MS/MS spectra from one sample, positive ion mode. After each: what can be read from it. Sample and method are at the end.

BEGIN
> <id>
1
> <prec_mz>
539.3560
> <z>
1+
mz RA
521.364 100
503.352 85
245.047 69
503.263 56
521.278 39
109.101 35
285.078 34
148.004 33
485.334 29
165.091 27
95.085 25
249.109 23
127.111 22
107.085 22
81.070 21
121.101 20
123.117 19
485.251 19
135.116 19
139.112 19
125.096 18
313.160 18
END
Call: Tentative composition C30H51O8+. This ion alone may not settle the call. (p = 0.55). RT = 12.5 min.
Peak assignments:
- 81.070 C6H9+
- 95.085 C7H11+
- 107.085 C8H11+
- 109.101 C8H13+
- 121.101 C9H13+
- 123.117 C9H15+
- 125.096 C8H13O+
- 127.111 C8H15O+
- 135.116 C10H15+
- 139.112 C9H15O+
- 165.091 C10H13O2+

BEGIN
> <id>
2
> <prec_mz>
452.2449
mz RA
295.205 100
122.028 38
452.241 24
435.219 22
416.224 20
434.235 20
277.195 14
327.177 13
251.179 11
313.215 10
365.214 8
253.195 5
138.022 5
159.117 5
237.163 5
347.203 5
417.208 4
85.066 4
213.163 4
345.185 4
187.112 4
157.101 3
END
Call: Likely formula C24H37NO5S ([M+H]+, ion C24H38NO5S+). (p = 0.81). RT = 12.5 min.
Peak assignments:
- 138.022 C3H8NO3S+
- 159.117 C12H15+
- 213.163 C16H21+
- 237.163 C18H21+
- 251.179 C19H23+
- 253.195 C19H25+
- 277.195 C21H25+
- 295.205 C21H27O+
- 313.215 C21H29O2+
- 327.177 C21H27OS+
- 347.203 C21H31O2S+
- 365.214 C21H33O3S+ (C3H5NO2 lost)
- 416.224 C24H34NO3S+ (2 H2O lost)
- 417.208 C24H33O4S+ (H2O + NH3 lost)
- 434.235 C24H36NO4S+ (H2O lost)
- 435.219 C24H35O5S+ (NH3 lost)
- 452.241 C24H38NO5S+ precursor

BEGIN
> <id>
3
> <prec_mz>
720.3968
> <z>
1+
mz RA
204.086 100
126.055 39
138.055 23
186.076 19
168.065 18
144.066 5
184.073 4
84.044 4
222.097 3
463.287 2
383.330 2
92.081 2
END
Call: Small ions: 168.065 C8H10NO3+, 144.066 C6H10NO3+, 138.055 C7H8NO2+, 126.055 C6H8NO2+. RT = 12.7 min

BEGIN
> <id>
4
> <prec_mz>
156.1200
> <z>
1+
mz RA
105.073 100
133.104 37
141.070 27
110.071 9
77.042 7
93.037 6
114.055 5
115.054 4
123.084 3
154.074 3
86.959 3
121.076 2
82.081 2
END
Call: Unknown. RT = 12.5 min

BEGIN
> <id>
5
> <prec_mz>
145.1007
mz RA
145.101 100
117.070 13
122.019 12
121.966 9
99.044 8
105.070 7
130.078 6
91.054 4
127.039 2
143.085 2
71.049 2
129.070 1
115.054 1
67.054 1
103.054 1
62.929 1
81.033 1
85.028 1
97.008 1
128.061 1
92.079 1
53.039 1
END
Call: Tentative composition C11H13+. RT = 12.5 min

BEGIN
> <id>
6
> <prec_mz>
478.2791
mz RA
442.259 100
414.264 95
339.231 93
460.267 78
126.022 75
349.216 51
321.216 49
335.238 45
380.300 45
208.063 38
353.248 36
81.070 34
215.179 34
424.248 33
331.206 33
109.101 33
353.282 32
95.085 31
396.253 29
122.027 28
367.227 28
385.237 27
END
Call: Likely formula C26H39NO7 ([M+H]+, ion C26H40NO7+). (p = 0.85). RT = 12.7 min.
Peak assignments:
- 81.070 C6H9+
- 95.085 C7H11+
- 109.101 C8H13+
- 215.179 C16H23+
- 331.206 C24H27O+
- 335.238 C24H31O+
- 339.231 C23H31O2+
- 349.216 C24H29O2+
- 353.248 C24H33O2+
- 353.282 C25H37O+
- 367.227 C24H31O3+
- 385.237 C24H33O4+ (C2H7NO3 lost)
- 396.253 C25H34NO3+ (CH6O4 lost)
- 414.264 C25H36NO4+ (CH2O2 + H2O lost)
- 424.248 C26H34NO4+ (3 H2O lost)
- 442.259 C26H36NO5+ (2 H2O lost)

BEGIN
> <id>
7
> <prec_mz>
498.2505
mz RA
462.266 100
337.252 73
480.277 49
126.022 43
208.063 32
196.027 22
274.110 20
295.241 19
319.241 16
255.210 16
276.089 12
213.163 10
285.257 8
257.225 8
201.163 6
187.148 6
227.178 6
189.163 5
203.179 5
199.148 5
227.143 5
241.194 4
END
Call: Tentative composition C25H40NO7S+. Possibly formed in the source. (p = 0.62). RT = 12.6 min.
Peak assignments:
- 126.022 C2H8NO3S+
- 187.148 C14H19+
- 189.163 C14H21+
- 196.027 C5H10NO5S+
- 199.148 C15H19+
- 201.163 C15H21+
- 203.179 C15H23+
- 208.063 C7H14NO4S+
- 213.163 C16H21+
- 227.143 C16H19O+
- 227.178 C17H23+
- 241.194 C18H25+
- 255.210 C19H27+
- 257.225 C19H29+
- 274.110 C12H20NO4S+
- 276.089 C11H18NO5S+
- 285.257 C21H33+
- 295.241 C22H31+
- 319.241 C24H31+
- 337.252 C24H33O+

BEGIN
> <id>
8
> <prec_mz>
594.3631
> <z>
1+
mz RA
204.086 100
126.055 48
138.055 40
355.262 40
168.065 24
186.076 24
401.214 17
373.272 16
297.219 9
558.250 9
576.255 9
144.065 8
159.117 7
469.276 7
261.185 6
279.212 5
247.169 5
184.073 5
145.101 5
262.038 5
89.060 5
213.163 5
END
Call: Small ions: 168.065 C8H10NO3+, 159.117 C12H15+, 145.101 C11H13+, 144.065 C6H10NO3+, 138.055 C7H8NO2+, 126.055 C6H8NO2+. RT = 12.5 min

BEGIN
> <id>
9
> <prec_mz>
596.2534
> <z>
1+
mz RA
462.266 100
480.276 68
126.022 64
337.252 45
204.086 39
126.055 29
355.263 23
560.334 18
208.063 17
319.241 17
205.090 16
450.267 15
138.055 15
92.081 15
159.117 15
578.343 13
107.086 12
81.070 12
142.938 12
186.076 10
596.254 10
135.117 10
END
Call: Tentative composition C26H46NO10S2+. (p = 0.58). RT = 12.5 min.
Peak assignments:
- 81.070 C6H9+
- 107.086 C8H11+
- 126.022 C2H8NO3S+
- 126.055 C6H8NO2+
- 135.117 C10H15+
- 138.055 C7H8NO2+
- 159.117 C12H15+
- 186.076 C8H12NO4+
- 204.086 C8H14NO5+
- 208.063 C7H14NO4S+
- 319.241 C24H31+
- 337.252 C24H33O+
- 355.263 C24H35O2+
- 450.267 C25H40NO4S+
- 596.254 C26H46NO10S2+ precursor

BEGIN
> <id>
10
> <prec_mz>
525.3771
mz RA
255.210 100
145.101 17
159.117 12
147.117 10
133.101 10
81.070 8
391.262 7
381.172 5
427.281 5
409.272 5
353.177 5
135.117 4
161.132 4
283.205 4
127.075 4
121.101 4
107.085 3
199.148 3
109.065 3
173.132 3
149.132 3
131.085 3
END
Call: Tentative composition C30H53O7+. This ion alone may not settle the call. (p = 0.73). RT = 12.5 min.
Peak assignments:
- 81.070 C6H9+
- 133.101 C10H13+
- 135.117 C10H15+
- 145.101 C11H13+
- 147.117 C11H15+
- 159.117 C12H15+
- 161.132 C12H17+
- 255.210 C19H27+
- 409.272 C27H37O3+

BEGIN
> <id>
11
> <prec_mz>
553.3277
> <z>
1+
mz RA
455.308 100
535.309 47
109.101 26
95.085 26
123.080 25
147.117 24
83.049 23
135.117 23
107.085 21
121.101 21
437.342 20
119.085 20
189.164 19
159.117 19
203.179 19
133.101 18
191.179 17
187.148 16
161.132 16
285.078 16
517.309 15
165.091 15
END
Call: Small ions: 161.132 C12H17+, 159.117 C12H15+, 147.117 C11H15+, 135.117 C10H15+, 133.101 C10H13+, 123.080 C8H11O+, 121.101 C9H13+, 119.085 C9H11+, 109.101 C8H13+, 107.085 C8H11+, 95.085 C7H11+, 83.049 C5H7O+. RT = 12.7 min

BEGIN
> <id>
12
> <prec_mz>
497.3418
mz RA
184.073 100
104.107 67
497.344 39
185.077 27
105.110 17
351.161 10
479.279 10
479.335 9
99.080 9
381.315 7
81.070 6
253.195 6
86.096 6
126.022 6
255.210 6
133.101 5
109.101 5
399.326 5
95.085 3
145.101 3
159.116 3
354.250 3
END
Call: The ion is C24H51NO7P+. The selected precursor is its M+1 isotope peak. (p = 0.97). RT = 12.6 min

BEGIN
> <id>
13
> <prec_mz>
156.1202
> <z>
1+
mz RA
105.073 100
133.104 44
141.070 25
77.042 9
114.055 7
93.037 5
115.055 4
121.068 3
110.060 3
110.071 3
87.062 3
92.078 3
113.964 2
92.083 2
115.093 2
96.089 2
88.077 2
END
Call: Unassigned. RT = 12.6 min

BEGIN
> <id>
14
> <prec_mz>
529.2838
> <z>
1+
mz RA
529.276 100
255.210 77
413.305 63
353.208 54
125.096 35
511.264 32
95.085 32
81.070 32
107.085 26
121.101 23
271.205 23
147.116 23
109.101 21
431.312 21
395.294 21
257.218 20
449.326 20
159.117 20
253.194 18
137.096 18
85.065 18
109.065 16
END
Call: Small ions: 159.117 C12H15+, 147.116 C11H15+, 137.096 C9H13O+, 125.096 C8H13O+, 121.101 C9H13+, 109.101 C8H13+, 109.065 C7H9O+, 107.085 C8H11+, 95.085 C7H11+, 85.065 C5H9O+, 81.070 C6H9+. RT = 12.7 min

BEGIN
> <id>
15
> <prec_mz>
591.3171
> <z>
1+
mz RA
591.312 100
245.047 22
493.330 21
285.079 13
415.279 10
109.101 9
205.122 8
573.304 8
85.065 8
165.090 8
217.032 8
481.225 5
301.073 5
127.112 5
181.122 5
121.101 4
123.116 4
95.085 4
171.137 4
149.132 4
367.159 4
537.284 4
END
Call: Precursor loses 3 H2O to 537.284. Small ions: 149.132 C11H17+, 127.112 C8H15O+, 123.116 C9H15+, 121.101 C9H13+, 109.101 C8H13+, 95.085 C7H11+, 85.065 C5H9O+. RT = 12.7 min

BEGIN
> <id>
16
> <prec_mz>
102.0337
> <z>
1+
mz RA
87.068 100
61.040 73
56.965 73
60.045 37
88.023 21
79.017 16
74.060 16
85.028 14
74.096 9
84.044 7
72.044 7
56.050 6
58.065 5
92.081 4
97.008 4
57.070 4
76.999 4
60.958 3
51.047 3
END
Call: Unknown. RT = 12.6 min

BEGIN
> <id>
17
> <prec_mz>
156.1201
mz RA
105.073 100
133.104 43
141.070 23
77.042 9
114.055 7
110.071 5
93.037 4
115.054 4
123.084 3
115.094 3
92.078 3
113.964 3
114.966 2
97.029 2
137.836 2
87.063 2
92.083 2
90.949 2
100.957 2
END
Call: No confident match or formula. RT = 12.8 min

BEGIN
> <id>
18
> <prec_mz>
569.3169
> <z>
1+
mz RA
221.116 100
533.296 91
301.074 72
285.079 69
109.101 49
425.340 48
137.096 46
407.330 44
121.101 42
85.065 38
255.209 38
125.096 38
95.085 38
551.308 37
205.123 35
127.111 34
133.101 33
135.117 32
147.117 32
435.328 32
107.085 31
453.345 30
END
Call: Precursor loses 2 H2O to 533.296. Small ions: 147.117 C11H15+, 137.096 C9H13O+, 135.117 C10H15+, 133.101 C10H13+, 127.111 C8H15O+, 125.096 C8H13O+, 121.101 C9H13+, 109.101 C8H13+, 107.085 C8H11+, 95.085 C7H11+, 85.065 C5H9O+. RT = 12.6 min

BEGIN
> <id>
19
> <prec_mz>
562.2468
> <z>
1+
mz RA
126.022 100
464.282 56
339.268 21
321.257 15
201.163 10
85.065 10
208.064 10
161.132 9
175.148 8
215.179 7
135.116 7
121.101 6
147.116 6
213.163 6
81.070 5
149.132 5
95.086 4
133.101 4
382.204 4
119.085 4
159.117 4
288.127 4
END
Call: Small ions: 161.132 C12H17+, 147.116 C11H15+, 135.116 C10H15+, 121.101 C9H13+, 85.065 C5H9O+, 81.070 C6H9+. RT = 12.7 min

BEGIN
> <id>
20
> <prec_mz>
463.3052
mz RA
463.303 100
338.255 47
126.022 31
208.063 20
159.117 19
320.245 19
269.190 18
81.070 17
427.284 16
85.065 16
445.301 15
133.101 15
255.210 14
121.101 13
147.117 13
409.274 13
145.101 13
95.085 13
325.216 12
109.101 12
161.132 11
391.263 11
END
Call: Tentative composition C27H43O6+. This ion alone may not settle the call. (p = 0.67). RT = 12.7 min.
Peak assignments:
- 81.070 C6H9+
- 85.065 C5H9O+
- 95.085 C7H11+
- 109.101 C8H13+
- 121.101 C9H13+
- 133.101 C10H13+
- 145.101 C11H13+
- 147.117 C11H15+
- 159.117 C12H15+
- 161.132 C12H17+
- 255.210 C19H27+
- 269.190 C19H25O+
- 391.263 C27H35O2+ (H8O4 lost)
- 409.274 C27H37O3+ (3 H2O lost)
- 427.284 C27H39O4+ (2 H2O lost)
- 463.303 C27H43O6+ precursor

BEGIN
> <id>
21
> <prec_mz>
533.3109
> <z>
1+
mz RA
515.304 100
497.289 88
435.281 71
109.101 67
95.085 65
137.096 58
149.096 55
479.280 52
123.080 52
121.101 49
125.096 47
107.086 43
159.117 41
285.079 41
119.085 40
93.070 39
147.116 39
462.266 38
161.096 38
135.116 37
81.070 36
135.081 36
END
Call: Likely formula C30H44O8 ([M+H]+, ion C30H45O8+). (p = 0.78). RT = 12.6 min.
Peak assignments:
- 81.070 C6H9+
- 93.070 C7H9+
- 95.085 C7H11+
- 107.086 C8H11+
- 109.101 C8H13+
- 119.085 C9H11+
- 121.101 C9H13+
- 123.080 C8H11O+
- 125.096 C8H13O+
- 135.081 C9H11O+
- 135.116 C10H15+
- 137.096 C9H13O+
- 147.116 C11H15+
- 149.096 C10H13O+
- 159.117 C12H15+
- 161.096 C11H13O+
- 479.280 C30H39O5+ (3 H2O lost)
- 497.289 C30H41O6+ (2 H2O lost)

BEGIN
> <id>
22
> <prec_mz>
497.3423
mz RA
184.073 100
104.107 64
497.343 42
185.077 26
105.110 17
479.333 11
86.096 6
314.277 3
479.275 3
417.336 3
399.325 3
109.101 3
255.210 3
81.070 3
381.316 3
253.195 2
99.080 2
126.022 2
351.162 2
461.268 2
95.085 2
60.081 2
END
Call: The ion is C24H51NO7P+. The selected precursor is its M+1 isotope peak. (p = 0.98). RT = 12.7 min

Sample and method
Species: Homo sapiens
Material: meconium
Method: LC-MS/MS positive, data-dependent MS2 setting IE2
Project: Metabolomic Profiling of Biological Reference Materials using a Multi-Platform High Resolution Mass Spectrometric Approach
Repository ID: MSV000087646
